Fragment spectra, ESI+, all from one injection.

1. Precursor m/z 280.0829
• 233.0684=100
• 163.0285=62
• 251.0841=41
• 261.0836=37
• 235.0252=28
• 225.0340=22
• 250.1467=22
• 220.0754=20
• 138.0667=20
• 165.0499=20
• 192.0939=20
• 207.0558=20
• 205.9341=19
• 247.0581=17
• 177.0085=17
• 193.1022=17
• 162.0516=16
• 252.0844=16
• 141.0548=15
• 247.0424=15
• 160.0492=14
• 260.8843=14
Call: Precursor loses C2H7N to 235.0252. Fragments with one fitting formula: 141.0548 C7H9O3+. Formula: undetermined. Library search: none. Observed at 63 s.

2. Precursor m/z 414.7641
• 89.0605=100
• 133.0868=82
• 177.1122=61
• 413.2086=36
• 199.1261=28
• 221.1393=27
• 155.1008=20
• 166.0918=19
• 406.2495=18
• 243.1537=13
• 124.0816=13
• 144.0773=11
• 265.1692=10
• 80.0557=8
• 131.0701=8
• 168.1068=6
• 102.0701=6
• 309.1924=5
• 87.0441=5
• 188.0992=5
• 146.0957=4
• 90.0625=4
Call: Fragments with one fitting formula: 89.0605 C4H9O2+, 87.0441 C4H7O2+. Possible markers: 89.0605 (polyethylene glycol unit). Formula: undetermined. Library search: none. Observed at 195 s.

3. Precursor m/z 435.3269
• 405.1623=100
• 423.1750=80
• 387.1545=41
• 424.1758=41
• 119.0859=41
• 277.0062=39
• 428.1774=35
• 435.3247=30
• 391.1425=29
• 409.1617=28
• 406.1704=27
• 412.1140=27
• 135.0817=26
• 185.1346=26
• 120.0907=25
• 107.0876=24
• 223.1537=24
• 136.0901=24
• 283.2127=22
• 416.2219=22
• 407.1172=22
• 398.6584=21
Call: Fragments with one fitting formula: 119.0859 C9H11+. Formula: undetermined. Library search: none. Observed at 312 s.

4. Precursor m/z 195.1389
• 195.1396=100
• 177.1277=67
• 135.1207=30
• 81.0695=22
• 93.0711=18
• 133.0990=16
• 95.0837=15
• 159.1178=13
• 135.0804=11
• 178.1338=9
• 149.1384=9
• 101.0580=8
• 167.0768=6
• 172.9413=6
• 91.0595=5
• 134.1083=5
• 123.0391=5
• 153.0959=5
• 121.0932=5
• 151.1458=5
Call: Precursor loses H2O to 177.1277, 2 H2O to 159.1178. Fragments with one fitting formula: 135.0804 C9H11O+, 81.0695 C6H9+. Formula: undetermined. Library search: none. Observed at 318 s.

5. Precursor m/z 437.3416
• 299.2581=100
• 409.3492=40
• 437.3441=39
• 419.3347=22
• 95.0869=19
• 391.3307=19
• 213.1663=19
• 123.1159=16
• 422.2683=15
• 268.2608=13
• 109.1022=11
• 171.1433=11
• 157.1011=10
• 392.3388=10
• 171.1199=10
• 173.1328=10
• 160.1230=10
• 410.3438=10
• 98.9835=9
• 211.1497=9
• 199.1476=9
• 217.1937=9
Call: Tentative composition C30H45O2+. Observed at 331 s.

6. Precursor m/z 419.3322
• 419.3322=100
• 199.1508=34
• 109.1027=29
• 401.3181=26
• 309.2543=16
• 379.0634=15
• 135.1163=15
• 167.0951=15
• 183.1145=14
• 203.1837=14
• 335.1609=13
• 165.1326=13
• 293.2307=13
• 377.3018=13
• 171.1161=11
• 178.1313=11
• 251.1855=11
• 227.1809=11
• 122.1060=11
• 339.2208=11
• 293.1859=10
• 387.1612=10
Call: Tentative composition C30H43O+. Another ion of the same compound would help confirm this. Much of the strong signal is not assigned to this ion. Observed at 332 s.

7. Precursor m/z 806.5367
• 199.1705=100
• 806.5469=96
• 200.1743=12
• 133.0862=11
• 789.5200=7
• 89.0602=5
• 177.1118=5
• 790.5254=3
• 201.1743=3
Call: Fragments with one fitting formula: 89.0602 C4H9O2+. Formula: undetermined. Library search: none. Observed at 338 s.

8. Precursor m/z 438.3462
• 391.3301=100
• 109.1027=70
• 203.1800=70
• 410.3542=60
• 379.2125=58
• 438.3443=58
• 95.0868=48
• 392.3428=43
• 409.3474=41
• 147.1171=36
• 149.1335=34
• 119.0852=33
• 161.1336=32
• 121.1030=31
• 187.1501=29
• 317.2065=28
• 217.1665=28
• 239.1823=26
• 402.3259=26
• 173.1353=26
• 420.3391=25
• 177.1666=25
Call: Tentative composition C30H45O2+. The selected precursor is its M+1 isotope peak. Observed at 349 s.

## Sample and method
Sample origin: Homo sapiens
Mass spectrometer: maXis impact HD
Study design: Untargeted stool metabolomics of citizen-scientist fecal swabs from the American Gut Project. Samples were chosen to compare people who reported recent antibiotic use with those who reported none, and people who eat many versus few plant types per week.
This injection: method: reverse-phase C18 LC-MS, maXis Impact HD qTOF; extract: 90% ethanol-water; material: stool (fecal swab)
Study: American Gut Phase 1 - Metabolomics
Keywords: human, stool, fecal, metabolome
